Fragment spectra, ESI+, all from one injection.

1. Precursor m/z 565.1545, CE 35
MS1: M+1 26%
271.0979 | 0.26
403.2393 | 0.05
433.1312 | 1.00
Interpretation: Best ion formula, uncertain: C26H29O14+. This scan alone may not settle the call. RT 2698 s.

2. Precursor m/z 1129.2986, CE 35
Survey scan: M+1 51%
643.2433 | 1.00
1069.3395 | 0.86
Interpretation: [2M+H]+ of C26H28O14; a weak lead is Apiin, O=c1cc(-c2ccc(O)cc2)oc2cc(OC3OC(CO)C(O)C(O)C3OC3OCC(O)(CO)C3O)cc(O)c12 or something close to it. This ion alone may not settle the call. RT 2724 s.
Peak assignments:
643.2433 C26H43O18+

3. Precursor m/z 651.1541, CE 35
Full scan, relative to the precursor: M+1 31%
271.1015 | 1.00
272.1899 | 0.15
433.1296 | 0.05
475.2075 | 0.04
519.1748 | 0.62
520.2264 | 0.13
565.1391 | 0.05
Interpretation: Best ion formula, uncertain: C29H31O17+. This scan alone may not settle the call. RT 2869 s.
Peak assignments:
271.1015 C9H19O9+
433.1296 C25H21O7+
Chance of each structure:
Apigenin 7-O-(6''-malonyl-apiosyl-glucoside), O=C(O)CC(=O)OCC1OC(OCC2OC(Oc3cc(O)c4c(=O)cc(-c5ccc(O)cc5)oc4c3)C(O)C(O)C2O)C(O)C1O as [M+H]+: 0.13
O=C(O)CC(=O)OCC1OC(Oc2cc3c(O)cc(O)cc3[o+]c2-c2ccc(O)cc2)C(OC2OCC(O)C(O)C2O)C(O)C1O as [M]+: 0.05
Malonylapiin, O=C(O)CC(=O)OCC1OC(Oc2cc(O)c3c(=O)cc(-c4ccc(O)cc4)oc3c2)C(OC2OCC(O)(CO)C2O)C(O)C1O as [M+H]+: 0.05
not listed: 0.77

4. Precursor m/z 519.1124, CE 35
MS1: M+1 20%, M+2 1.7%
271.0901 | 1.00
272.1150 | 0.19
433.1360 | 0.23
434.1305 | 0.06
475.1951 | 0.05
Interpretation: Best ion formula, uncertain: C24H23O13+. This scan alone may not settle the call. Much of the strong signal is not assigned to this ion. RT 2999 s.

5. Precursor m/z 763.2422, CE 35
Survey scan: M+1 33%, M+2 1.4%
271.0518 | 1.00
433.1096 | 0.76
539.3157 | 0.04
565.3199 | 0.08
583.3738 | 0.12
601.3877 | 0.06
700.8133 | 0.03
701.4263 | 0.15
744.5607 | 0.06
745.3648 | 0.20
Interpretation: Best ion formula, uncertain: C34H44NaO18+. RT 3018 s.
Peak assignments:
433.1096 C19H22NaO10+

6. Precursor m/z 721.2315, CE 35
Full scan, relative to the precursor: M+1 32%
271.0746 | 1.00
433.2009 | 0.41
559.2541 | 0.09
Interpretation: Best ion formula, uncertain: C34H41O17+. This scan alone may not settle the call. RT 3114 s.
Peak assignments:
271.0746 C19H11O2+
433.2009 C27H29O5+
559.2541 C30H39O10+

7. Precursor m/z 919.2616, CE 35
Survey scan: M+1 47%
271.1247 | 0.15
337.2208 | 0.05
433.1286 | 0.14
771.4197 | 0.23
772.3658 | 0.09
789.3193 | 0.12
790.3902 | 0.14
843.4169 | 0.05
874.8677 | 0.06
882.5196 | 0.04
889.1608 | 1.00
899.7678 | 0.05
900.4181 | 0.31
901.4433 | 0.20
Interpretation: Best ion formula, uncertain: C44H48NaO20+. Much of the strong signal is not assigned to this ion. RT 3194 s.

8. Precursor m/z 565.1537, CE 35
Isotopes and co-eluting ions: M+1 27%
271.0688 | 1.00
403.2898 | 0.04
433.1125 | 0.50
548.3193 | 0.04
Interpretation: Ion formula C26H29O14+; adduct and structure open. This scan alone may not settle the call. Much of the strong signal is not assigned to this ion. RT 3245 s.

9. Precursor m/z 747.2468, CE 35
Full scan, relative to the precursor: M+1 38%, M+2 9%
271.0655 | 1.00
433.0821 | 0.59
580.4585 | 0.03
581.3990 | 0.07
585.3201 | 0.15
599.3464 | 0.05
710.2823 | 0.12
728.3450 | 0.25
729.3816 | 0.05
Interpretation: Formula candidates: C40H45O10P2+, score 0.08. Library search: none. RT 3307 s.

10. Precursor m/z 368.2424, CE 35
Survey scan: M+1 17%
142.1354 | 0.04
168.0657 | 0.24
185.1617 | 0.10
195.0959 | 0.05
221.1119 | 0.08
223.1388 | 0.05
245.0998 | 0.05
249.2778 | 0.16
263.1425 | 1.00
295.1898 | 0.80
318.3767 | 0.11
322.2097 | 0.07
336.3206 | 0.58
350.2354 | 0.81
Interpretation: Best ion formula, uncertain: C20H34NO5+. Much of the strong signal is not assigned to this ion. RT 3526 s.

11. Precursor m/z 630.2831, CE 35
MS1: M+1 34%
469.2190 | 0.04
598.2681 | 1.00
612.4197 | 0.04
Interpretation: No confident formula. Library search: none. RT 3577 s.

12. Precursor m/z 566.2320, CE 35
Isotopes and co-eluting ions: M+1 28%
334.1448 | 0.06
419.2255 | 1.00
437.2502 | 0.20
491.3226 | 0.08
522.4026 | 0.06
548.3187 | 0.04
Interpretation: Formula candidates: C30H36N3O6S+, score 0.11. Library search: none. RT 3922 s.

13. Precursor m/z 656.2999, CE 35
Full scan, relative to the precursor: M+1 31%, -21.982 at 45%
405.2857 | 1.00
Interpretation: No confident formula. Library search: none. RT 4180 s.

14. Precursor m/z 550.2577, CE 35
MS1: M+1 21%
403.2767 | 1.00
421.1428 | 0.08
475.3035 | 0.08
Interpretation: Formula candidates: C26H45ClNO7S+, score 0.11. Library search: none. RT 4205 s.

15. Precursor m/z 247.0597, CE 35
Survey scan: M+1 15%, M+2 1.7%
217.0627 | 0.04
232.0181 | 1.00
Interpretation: Ion formula C13H11O5+; adduct and structure open. This scan alone may not settle the call. Much of the strong signal is not assigned to this ion. RT 4260 s.

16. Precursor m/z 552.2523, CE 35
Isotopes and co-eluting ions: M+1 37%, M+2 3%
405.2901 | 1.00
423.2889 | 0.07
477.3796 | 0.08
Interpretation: Formula candidates: C30H38N3O5S+, score 0.26. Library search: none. RT 4357 s.

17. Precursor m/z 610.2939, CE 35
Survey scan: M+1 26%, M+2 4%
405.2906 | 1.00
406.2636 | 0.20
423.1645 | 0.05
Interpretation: Formula candidates: C33H44N3O6S+, score 0.23. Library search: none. RT 4372 s.

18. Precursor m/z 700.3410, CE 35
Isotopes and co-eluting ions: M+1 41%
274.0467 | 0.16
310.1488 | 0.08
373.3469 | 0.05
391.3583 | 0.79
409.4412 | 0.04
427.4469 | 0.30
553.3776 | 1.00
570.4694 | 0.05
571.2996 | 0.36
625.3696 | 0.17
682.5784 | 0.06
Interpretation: Mass differences fit C5H7NO3 to 571.2996. No confident formula. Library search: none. RT 4507 s.

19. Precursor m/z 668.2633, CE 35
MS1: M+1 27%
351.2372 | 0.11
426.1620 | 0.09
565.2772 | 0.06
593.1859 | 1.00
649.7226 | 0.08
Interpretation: Formula candidates: C34H42N3O9S+, score 0.11. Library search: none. RT 4637 s.

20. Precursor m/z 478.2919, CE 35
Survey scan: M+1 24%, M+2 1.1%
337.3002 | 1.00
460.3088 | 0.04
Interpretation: Best ion formula, uncertain: C23H45NO7P+. This scan alone may not settle the call. RT 4677 s.

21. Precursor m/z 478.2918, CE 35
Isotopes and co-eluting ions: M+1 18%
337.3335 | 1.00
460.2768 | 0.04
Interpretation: A weak lead: LPE 18:2, C23H44NO7P, [M+H]+. This scan alone may not settle the call. RT 4680 s.

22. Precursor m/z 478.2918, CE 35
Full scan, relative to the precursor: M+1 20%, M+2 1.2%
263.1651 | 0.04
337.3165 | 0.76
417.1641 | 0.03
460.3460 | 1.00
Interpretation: Best ion formula, uncertain: C23H45NO7P+. This scan alone may not settle the call. Much of the strong signal is not assigned to this ion. RT 4775 s.

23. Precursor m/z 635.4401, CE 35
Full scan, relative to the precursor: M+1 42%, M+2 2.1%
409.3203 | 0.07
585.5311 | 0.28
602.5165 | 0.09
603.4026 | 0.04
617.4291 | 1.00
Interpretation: Mass differences fit H2O to 617.4291. Formula candidates: C39H59N2O5+, score 0.38. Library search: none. RT 4832 s.

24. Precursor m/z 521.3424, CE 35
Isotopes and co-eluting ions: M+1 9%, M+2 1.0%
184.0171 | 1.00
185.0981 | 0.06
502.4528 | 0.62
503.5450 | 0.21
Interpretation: Best ion formula, uncertain: C26H51NO7P+. The selected precursor is its M+1 isotope peak. RT 4874 s.

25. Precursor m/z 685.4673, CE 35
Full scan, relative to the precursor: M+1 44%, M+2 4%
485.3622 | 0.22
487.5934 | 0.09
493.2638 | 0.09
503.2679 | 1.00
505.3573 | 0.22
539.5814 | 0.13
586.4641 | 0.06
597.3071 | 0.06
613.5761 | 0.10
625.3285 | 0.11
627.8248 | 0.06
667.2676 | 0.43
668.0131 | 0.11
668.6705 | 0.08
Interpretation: Best ion formula, uncertain: C41H65O8+. This scan alone may not settle the call. RT 5131 s.

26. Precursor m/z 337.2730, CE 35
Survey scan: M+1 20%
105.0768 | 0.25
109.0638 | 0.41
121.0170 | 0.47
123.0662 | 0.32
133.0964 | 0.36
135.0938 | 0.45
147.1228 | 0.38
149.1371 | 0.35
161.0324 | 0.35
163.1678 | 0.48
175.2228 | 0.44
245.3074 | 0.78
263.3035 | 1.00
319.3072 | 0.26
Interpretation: Best ion formula, uncertain: C21H37O3+. This ion alone may not settle the call. Much of the strong signal is not assigned to this ion. RT 5141 s.

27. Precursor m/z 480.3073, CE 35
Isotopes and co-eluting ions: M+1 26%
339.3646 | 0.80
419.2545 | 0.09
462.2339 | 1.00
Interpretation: Best ion formula, uncertain: C23H47NO7P+. This scan alone may not settle the call. Much of the strong signal is not assigned to this ion. RT 5172 s.

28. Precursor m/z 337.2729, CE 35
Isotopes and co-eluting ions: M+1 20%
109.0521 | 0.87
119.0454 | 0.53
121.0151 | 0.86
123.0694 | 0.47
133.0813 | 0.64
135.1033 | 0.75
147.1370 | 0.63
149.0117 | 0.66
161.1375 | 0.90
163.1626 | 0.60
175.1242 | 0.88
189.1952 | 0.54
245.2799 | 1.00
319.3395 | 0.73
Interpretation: Best ion formula, uncertain: C21H37O3+. This scan alone may not settle the call. Much of the strong signal is not assigned to this ion. RT 5182 s.

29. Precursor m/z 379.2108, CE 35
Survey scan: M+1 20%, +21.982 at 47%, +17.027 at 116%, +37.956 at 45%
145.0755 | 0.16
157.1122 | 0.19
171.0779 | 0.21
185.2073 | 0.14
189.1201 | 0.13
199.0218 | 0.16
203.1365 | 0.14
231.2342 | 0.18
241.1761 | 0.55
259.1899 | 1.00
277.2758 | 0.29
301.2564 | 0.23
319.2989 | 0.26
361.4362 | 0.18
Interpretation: Fragments with one fitting formula: 145.0755 C9H9N2+. No confident formula. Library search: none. RT 5246 s.

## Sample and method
Listed for the study as a whole: Petroselinum crispum, blank sample
Acquired on: LTQ-FT (Thermo Fisher Scientific)
Sample metadata: cultivar: Paramount; tissue: root; organism: Petroselinum crispum; treatment: cultivation shelf grown, 34S labeled
Project: LC-MS analysis of parsley
Accession: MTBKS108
